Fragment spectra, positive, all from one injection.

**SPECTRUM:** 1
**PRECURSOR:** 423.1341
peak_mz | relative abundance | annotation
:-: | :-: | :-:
423.1346 | 100 | C26H19N2O4+ precursor
241.0610 | 14 | C13H9N2O3+
212.0580 | 6 | C12H8N2O2+•
225.0662 | 6 | C13H9N2O2+
224.0344 | 6 | 
346.0950 | 5 | C20H14N2O4+•
405.1240 | 5 | C26H17N2O3+ (loss of H2O)
301.0971 | 4 | C19H13N2O2+
256.0759 | 4 | C18H10NO+
345.0872 | 3 | C20H13N2O4+ (loss of C6H6)
330.0995 | 3 | C20H14N2O3+•
284.0706 | 3 | C19H10NO2+
329.0919 | 3 | C20H13N2O3+ (loss of C6H6O)
317.0921 | 3 | C19H13N2O3+
300.0891 | 3 | C19H12N2O2+•
271.0869 | 3 | C18H11N2O+
255.0920 | 3 | C18H11N2+
395.1395 | 2 | C25H19N2O3+ (loss of CO)
299.0816 | 2 | C19H11N2O2+
105.0336 | 2 | C7H5O+
228.0807 | 2 | C17H10N+
272.0708 | 2 | C18H10NO2+
240.0530 | 2 | C13H8N2O3+•
318.0991 | 2 | C19H14N2O3+•
242.0644 | 2 | 
213.0649 | 2 | 
93.0573 | 2 | C6H7N+•
285.0778 | 2 | C19H11NO2+•
END
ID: Tentatively 1,4-diamino-2,3-diphenoxyanthracene-9,10-dione, Nc1c(Oc2ccccc2)c(Oc2ccccc2)c(N)c2c1C(=O)c1ccccc1C2=O (C26H18N2O4, [M+H]+). Likely class: Anthracenes. Confidence 0.51. tR 17.0 min.
Ranked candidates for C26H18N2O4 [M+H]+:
- 1,4-diamino-2,3-diphenoxyanthracene-9,10-dione, Nc1c(Oc2ccccc2)c(Oc2ccccc2)c(N)c2c1C(=O)c1ccccc1C2=O 51%
- 1,5-dianilino-4,8-dihydroxyanthracene-9,10-dione, O=C1c2c(O)ccc(Nc3ccccc3)c2C(=O)c2c(O)ccc(Nc3ccccc3)c21 4%
- something else 45%

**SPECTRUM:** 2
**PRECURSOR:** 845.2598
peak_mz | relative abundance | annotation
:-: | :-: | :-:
423.1339 | 100 | C26H19N2O4+
424.1371 | 30 | 
346.0948 | 21 | C20H14N2O4+•
318.0997 | 9 | 
405.1234 | 6 | C26H17N2O3+
241.0608 | 6 | C13H9N2O3+
395.1391 | 5 | C25H19N2O3+
329.0916 | 5 | C20H13N2O3+
317.0923 | 5 | C19H13N2O3+
330.0998 | 5 | 
301.0973 | 5 | C19H13N2O2+
425.1404 | 4 | 
347.0981 | 4 | 
END
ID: Likely formula C26H18N2O4 ([2M+H]+, ion C52H37N4O8+). Another ion of the same compound would help confirm this. Confidence 0.75. tR 17.0 min.

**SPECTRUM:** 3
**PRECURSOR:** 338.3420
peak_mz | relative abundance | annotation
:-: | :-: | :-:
338.3410 | 100 | C22H44NO+ precursor
97.1013 | 68 | C7H13+
83.0856 | 59 | C6H11+
303.3051 | 50 | C22H39+ (loss of H2O + NH3)
95.0863 | 49 | C7H11+
69.0701 | 45 | C5H9+
111.0806 | 41 | C7H11O+
81.0697 | 40 | C6H9+
149.1324 | 38 | C11H17+
135.1171 | 37 | C10H15+
111.1169 | 36 | C8H15+
100.0755 | 33 | C5H10NO+
71.0859 | 30 | C5H11+
114.0916 | 29 | C6H12NO+
125.0963 | 28 | C8H13O+
97.0649 | 28 | C6H9O+
321.3169 | 27 | C22H41O+ (loss of NH3)
128.1075 | 27 | C7H14NO+
284.2948 | 25 | C18H38NO+ (loss of C4H6)
109.1008 | 24 | C8H13+
130.1603 | 23 | 
142.1239 | 22 | 
123.1171 | 21 | C9H15+
163.1486 | 21 | C12H19+
121.1012 | 19 | C9H13+
191.1804 | 19 | 
304.3095 | 17 | 
END
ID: Likely formula C22H43NO ([M+H]+, ion C22H44NO+). Likely class: Fatty Acyls. Confidence 0.93. tR 21.8 min.

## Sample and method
Organism or sample type: Pseudo-nitzschia multistriata
Acquired on: Bruker Daltonics maXis series
Run details: material: cell pellet endo-metabolites; medium: artificial sea water
Study: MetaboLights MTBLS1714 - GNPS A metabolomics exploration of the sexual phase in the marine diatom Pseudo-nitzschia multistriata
